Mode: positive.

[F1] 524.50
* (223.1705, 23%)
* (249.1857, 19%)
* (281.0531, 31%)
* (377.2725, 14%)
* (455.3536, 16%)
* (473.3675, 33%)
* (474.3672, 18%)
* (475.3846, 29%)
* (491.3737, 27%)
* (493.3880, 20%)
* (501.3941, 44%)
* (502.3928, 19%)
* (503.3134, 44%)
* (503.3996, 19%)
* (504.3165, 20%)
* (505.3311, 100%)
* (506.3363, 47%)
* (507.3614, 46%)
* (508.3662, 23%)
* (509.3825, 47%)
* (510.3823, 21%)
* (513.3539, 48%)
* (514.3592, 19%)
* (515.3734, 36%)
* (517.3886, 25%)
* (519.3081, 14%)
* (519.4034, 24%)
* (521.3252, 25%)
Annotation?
Likely siloxane background ion. This scan alone may not settle the call. Estimated probability 0.93. RT 20.9 min.

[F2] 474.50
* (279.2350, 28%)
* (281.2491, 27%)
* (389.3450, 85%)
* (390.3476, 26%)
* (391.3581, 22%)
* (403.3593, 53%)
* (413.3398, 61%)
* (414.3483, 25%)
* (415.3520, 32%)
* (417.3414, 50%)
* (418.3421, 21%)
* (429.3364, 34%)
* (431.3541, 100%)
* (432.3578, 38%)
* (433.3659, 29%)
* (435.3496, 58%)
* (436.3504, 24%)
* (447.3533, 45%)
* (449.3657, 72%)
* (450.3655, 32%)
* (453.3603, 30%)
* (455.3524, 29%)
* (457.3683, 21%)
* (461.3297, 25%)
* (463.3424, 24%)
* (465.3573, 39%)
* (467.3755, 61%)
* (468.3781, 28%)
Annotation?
Likely siloxane background ion. This scan alone may not settle the call. Estimated probability 0.93. RT 20.9 min.

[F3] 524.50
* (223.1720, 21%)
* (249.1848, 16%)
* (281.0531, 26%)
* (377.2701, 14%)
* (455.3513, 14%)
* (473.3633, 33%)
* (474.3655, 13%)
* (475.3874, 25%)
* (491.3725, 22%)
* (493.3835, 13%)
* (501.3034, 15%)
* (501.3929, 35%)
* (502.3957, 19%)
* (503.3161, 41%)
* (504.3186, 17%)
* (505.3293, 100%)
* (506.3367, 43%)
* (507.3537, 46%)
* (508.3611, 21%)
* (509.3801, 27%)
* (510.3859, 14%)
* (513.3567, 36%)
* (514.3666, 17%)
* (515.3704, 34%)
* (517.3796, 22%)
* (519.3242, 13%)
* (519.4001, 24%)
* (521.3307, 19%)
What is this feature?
Likely siloxane background ion. This scan alone may not settle the call. Estimated probability 0.93. RT 20.9 min.

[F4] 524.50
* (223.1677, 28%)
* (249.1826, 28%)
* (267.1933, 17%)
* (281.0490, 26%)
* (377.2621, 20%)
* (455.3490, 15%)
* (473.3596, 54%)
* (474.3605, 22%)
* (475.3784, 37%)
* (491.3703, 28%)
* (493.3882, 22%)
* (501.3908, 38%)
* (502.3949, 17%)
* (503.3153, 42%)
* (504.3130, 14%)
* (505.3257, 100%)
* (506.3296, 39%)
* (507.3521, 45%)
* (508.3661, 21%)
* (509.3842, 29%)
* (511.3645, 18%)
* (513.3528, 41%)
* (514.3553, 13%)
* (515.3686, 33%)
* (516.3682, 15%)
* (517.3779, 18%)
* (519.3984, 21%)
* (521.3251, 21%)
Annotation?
Likely siloxane background ion. This scan alone may not settle the call. Estimated probability 0.93. RT 20.9 min.

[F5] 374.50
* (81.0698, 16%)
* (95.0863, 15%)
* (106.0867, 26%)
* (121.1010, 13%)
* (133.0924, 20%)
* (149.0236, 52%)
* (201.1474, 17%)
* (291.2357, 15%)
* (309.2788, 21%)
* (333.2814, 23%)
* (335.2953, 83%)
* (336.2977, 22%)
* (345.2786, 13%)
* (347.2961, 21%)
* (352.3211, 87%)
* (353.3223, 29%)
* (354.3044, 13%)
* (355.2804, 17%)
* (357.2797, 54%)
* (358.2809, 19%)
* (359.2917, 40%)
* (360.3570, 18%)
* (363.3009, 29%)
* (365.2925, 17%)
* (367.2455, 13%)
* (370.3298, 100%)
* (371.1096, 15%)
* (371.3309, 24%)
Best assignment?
Likely siloxane background ion. This scan alone may not settle the call. Estimated probability 0.93. RT 20.9 min.

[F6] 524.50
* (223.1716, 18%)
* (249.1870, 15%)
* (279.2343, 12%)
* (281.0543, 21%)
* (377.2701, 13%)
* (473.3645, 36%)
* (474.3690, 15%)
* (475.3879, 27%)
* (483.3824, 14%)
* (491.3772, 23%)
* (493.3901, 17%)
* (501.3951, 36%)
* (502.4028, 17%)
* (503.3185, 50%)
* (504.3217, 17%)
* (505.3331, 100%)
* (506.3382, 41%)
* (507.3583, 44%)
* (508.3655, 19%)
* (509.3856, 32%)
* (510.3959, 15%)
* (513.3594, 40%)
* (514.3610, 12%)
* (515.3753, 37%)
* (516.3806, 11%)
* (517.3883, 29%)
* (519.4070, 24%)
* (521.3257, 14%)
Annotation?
Likely siloxane background ion. This scan alone may not settle the call. Estimated probability 0.93. RT 20.9 min.

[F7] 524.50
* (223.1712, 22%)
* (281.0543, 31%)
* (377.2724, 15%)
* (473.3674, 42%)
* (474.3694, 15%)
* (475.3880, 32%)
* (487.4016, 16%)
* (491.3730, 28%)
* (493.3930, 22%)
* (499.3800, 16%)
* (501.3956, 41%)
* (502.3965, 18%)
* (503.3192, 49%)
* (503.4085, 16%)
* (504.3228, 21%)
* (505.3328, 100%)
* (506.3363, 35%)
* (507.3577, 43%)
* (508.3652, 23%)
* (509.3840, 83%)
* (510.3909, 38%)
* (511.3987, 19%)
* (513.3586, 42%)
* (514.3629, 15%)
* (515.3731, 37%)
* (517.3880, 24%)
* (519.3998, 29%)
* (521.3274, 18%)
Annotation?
Likely siloxane background ion. This scan alone may not settle the call. Estimated probability 0.93. RT 20.9 min.

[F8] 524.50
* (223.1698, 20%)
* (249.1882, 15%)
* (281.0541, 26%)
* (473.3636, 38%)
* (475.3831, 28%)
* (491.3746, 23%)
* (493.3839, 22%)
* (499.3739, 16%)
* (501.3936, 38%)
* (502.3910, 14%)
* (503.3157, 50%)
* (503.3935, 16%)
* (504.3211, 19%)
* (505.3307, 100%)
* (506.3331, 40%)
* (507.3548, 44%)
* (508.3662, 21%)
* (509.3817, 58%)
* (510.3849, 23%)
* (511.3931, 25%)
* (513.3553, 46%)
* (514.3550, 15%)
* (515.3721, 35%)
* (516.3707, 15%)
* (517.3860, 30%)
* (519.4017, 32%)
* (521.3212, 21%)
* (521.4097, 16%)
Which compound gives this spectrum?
Likely siloxane background ion. This scan alone may not settle the call. Estimated probability 0.93. RT 20.9 min.

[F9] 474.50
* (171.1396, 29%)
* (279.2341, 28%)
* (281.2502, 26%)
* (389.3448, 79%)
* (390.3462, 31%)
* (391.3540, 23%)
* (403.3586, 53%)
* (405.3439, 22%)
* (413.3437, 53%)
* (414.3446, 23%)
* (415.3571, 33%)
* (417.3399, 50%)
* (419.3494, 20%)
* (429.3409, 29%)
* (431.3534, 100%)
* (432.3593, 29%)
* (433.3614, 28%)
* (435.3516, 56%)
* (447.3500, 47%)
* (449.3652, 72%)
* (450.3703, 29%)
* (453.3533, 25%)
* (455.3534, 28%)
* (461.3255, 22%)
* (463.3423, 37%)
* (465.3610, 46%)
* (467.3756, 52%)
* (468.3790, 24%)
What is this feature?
Likely siloxane background ion. This scan alone may not settle the call. Estimated probability 0.93. RT 20.9 min.

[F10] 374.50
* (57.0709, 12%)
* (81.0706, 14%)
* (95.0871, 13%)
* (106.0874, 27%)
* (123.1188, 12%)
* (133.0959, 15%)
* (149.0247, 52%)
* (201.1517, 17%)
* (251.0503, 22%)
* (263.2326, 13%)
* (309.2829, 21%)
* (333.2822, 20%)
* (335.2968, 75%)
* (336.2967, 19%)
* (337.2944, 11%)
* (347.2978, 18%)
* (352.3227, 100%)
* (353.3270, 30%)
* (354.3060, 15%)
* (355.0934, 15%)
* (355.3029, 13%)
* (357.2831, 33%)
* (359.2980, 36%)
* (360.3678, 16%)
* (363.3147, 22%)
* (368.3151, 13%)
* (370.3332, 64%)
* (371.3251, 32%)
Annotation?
Likely siloxane background ion. This scan alone may not settle the call. Estimated probability 0.93. RT 20.9 min.

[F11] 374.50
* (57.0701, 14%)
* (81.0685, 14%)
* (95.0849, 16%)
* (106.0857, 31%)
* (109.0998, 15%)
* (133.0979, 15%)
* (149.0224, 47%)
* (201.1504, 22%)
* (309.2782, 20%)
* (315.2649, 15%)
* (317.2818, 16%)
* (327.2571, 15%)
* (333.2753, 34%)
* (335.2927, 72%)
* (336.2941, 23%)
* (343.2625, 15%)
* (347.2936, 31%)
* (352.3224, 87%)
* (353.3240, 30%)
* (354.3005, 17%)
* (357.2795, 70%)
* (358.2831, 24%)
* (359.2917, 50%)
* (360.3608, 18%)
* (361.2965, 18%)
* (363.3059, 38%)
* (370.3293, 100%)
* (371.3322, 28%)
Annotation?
Likely siloxane background ion. This scan alone may not settle the call. Estimated probability 0.93. RT 20.9 min.

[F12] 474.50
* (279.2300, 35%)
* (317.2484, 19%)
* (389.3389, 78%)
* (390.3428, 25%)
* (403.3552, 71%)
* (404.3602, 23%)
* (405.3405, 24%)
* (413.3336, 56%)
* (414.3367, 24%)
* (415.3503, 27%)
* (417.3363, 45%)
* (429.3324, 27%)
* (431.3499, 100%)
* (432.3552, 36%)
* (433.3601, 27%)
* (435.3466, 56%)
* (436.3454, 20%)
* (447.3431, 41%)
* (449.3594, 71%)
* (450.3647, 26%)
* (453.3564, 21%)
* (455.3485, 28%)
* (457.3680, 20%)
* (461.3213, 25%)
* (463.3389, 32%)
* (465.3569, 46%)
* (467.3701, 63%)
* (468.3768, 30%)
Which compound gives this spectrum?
Likely siloxane background ion. This scan alone may not settle the call. Estimated probability 0.93. RT 20.9 min.

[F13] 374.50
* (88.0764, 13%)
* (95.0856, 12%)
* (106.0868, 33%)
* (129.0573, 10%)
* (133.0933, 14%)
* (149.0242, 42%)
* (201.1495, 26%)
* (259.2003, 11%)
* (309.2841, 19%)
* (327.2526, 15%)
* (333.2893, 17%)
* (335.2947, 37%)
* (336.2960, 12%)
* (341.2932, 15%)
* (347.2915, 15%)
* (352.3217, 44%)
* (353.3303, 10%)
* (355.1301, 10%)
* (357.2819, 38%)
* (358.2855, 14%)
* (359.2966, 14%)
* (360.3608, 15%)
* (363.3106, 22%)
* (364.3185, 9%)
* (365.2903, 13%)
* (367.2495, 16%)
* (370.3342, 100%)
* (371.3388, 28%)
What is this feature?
Likely siloxane background ion. This scan alone may not settle the call. Estimated probability 0.93. RT 20.9 min.

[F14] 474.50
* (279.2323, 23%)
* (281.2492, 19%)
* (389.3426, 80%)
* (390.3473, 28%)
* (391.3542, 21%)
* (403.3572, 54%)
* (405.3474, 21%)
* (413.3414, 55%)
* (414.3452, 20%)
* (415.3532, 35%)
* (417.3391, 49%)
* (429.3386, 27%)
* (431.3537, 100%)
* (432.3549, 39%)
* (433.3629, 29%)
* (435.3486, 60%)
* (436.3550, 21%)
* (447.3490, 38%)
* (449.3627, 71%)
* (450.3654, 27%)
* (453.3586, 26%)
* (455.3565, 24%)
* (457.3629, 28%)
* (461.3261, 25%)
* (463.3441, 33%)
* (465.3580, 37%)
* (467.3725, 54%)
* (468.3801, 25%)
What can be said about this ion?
Likely siloxane background ion. This scan alone may not settle the call. Estimated probability 0.93. RT 20.9 min.

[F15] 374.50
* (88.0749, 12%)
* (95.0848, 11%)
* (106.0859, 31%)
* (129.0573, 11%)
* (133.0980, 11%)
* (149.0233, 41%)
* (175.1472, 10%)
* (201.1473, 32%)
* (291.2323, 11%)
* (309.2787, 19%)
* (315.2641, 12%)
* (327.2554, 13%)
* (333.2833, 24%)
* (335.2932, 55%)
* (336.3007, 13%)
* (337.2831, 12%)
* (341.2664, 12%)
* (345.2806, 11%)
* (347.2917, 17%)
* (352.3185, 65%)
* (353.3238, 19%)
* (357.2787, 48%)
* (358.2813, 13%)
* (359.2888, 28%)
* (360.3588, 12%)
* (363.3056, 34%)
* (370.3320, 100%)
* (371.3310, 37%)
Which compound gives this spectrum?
Likely siloxane background ion. This scan alone may not settle the call. Estimated probability 0.93. RT 20.9 min.

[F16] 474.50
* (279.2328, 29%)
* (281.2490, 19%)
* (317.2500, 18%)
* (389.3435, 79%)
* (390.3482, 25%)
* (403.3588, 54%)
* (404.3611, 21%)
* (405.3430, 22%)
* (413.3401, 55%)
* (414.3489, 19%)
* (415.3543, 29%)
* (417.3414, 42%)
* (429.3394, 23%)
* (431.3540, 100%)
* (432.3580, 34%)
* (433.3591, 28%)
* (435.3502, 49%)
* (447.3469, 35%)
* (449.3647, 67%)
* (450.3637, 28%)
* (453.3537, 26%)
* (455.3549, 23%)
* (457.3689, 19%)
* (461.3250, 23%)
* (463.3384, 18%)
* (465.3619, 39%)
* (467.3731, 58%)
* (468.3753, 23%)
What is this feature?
Likely siloxane background ion. This scan alone may not settle the call. Estimated probability 0.93. RT 20.9 min.

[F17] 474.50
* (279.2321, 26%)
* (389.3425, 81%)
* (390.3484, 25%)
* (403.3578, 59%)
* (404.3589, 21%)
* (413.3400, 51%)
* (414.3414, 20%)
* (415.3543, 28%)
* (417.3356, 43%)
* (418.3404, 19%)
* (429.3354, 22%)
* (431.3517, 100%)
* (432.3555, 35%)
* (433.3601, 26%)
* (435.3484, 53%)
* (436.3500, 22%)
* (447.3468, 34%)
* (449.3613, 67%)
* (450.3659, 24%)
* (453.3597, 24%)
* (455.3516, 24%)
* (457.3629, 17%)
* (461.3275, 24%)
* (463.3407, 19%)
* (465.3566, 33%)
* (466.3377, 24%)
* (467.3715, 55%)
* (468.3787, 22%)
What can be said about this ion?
Likely siloxane background ion. This scan alone may not settle the call. Estimated probability 0.93. RT 20.9 min.

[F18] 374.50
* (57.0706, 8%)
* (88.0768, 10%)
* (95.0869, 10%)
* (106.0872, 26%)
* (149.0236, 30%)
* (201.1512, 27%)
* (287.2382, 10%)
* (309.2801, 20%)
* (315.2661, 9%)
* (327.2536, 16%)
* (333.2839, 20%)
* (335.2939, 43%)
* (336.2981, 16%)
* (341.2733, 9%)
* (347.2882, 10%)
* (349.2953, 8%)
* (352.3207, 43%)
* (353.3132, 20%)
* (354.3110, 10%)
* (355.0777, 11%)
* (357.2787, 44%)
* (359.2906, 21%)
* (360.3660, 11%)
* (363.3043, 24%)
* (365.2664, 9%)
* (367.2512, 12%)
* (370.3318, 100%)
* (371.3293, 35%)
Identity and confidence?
Likely siloxane background ion. This scan alone may not settle the call. Estimated probability 0.93. RT 20.9 min.

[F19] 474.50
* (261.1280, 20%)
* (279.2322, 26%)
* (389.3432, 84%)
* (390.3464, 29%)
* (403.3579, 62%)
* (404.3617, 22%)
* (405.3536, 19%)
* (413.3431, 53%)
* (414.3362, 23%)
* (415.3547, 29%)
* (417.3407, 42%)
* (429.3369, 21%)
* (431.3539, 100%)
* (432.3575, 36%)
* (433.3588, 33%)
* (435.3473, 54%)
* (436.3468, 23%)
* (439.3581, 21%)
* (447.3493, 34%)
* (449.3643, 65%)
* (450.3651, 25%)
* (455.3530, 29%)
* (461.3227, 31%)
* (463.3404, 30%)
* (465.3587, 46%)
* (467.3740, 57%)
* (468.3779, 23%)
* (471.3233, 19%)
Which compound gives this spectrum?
Likely siloxane background ion. This scan alone may not settle the call. Estimated probability 0.93. RT 20.9 min.

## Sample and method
Organism: Homo sapiens
MS platform: TripleTOF 5600+
Study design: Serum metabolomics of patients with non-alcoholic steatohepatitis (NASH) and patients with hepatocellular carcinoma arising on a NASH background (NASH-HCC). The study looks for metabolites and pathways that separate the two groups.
Method: SWATH positive mode
Material: serum
Clinical group: NASH without carcinoma
Study: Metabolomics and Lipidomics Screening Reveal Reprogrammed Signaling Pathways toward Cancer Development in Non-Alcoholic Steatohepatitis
